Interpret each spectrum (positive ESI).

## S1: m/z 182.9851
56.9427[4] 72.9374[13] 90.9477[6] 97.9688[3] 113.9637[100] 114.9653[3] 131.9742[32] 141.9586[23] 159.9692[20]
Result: Likely inorganic or metal-containing ion. Confidence 0.80. It comes off at 35 s.

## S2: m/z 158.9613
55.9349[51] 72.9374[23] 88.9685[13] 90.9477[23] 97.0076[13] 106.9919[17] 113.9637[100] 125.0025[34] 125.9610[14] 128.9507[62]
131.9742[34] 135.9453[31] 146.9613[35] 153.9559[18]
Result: Likely inorganic or metal-containing ion. Confidence 0.80. It comes off at 35 s.

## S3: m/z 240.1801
57.0704[28][C4H9+] 59.0497[12][C3H7O+] 83.0853[13][C6H11+] 89.0596[89][C4H9O2+] 95.0854[24][C7H11+] 105.0336[43] 109.1011[16][C8H13+] 133.0864[53] 157.0614[12] 158.1543[11][C9H20NO+ (loss of CH6O4)]
163.0752[39] 194.9436[46] 195.1229[100][C8H19O5+ (loss of C2H7N)] 217.9603[35]
Result: [M+NH4]+ of C10H22O5, probably 3,6,9,12-Tetraoxatetradecan-1-ol, CCOCCOCCOCCOCCO. Likely class: Organooxygen compounds. This scan alone may not settle the call. Confidence 0.72. It comes off at 37 s.
Candidates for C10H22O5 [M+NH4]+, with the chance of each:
3,6,9,12-Tetraoxatetradecan-1-ol, CCOCCOCCOCCOCCO (72%)
none of these (28%)

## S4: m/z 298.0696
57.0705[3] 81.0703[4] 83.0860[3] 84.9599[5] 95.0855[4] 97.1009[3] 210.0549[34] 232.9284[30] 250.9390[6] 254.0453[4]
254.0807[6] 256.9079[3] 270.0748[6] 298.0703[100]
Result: Mass differences fit CO to 270.0748, CO2 to 254.0807. No confident formula. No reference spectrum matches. It comes off at 37 s.

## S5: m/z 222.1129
58.0656[32][C3H8N+] 60.0812[17][C3H10N+] 79.0544[26][C6H7+] 93.0699[75][C7H9+] 113.9636[50] 121.0648[48][C8H9O+] 141.9584[50] 155.9747[47] 156.9843[18] 157.0608[22]
159.9692[44] 165.0546[100][C9H9O3+ (loss of C3H7N)] 177.9563[30] 200.9723[41]
Result: Likely formula C12H15NO3 ([M+H]+, ion C12H16NO3+). Confidence 0.76. It comes off at 39 s.

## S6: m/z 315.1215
105.0336[14][C7H5O+ benzoyl] 149.0598[100][C9H9O2+] 150.0634[10] 232.9283[3]
Result: [M+H]+ of C18H18O5, probably Diethylene glycol dibenzoate, O=C(OCCOCCOC(=O)c1ccccc1)c1ccccc1. Confidence 0.84. It comes off at 40 s.
Candidates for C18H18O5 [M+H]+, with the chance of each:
Diethylene glycol dibenzoate, O=C(OCCOCCOC(=O)c1ccccc1)c1ccccc1 (84%)
none of these (16%)

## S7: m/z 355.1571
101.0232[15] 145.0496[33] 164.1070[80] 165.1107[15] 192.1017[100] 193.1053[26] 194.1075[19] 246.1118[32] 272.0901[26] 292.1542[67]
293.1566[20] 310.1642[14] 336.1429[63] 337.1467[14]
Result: Best ion formula, uncertain: C17H24NO7+. What was isolated is the M+1 isotope of that ion. Confidence 0.58. It comes off at 42 s.

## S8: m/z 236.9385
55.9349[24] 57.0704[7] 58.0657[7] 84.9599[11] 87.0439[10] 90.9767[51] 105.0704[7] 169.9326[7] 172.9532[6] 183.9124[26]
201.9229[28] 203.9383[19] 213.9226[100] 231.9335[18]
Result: Likely inorganic or metal-containing ion. Confidence 0.80. It comes off at 44 s.

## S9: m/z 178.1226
55.9349[5] 58.0656[17][C3H8N+ dimethyliminium] 88.9685[3] 90.9477[3] 91.0542[10][C7H7+ (loss of C4H9NO)] 119.0492[45][C8H7O+ (loss of C3H9N)] 120.0525[4] 125.9610[3] 128.9507[15] 132.9692[3]
135.9454[6] 146.9613[9] 153.9558[4] 178.1226[100][C11H16NO+ (precursor)]
Result: [M]+ of C11H16NO, probably trimethyl(phenacyl)azanium, C[N+](C)(C)CC(=O)c1ccccc1. Confidence 0.75. It comes off at 46 s.
Candidates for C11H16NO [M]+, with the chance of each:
trimethyl(phenacyl)azanium, C[N+](C)(C)CC(=O)c1ccccc1 (75%)
none of these (25%)

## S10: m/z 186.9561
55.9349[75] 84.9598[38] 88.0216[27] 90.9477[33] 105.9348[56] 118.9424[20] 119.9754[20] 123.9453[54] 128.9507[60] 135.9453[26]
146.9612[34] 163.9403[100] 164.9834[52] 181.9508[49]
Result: Likely inorganic or metal-containing ion. Confidence 0.80. It comes off at 46 s.

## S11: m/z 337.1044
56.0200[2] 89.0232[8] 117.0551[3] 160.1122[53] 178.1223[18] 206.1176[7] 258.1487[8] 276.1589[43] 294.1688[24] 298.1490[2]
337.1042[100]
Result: Composition C18H18NaO5+; not identified further. This ion alone may not settle the call. Much of the strong signal is not assigned to this ion. It comes off at 47 s.

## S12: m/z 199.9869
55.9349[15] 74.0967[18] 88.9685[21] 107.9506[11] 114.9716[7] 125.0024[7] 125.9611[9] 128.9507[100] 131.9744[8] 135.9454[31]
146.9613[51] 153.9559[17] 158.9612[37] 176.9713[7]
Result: Likely inorganic or metal-containing ion. Confidence 0.80. It comes off at 47 s.

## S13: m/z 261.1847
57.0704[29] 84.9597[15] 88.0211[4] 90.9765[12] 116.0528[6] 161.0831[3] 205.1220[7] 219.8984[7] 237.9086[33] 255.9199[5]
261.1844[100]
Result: Mass differences fit C4H8 to 205.1220. No confident formula. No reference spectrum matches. It comes off at 47 s.

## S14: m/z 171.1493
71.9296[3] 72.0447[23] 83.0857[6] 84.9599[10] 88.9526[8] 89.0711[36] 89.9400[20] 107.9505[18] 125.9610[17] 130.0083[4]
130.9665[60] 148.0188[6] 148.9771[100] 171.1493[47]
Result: Best ion formula, uncertain: C9H19N2O+. Much of the strong signal is not assigned to this ion. It comes off at 48 s.

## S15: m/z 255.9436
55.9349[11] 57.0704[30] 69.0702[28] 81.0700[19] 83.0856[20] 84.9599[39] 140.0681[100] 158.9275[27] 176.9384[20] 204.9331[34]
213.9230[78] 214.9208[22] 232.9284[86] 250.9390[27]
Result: Likely inorganic or metal-containing ion. Confidence 0.80. It comes off at 49 s.

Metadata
Source: Mus musculus
Acquired on: Q Exactive
Method: C18 UHPLC, Q Exactive, positive mode
Run type: standard
Material: feces
Strain: C57BL/6N
Dataset: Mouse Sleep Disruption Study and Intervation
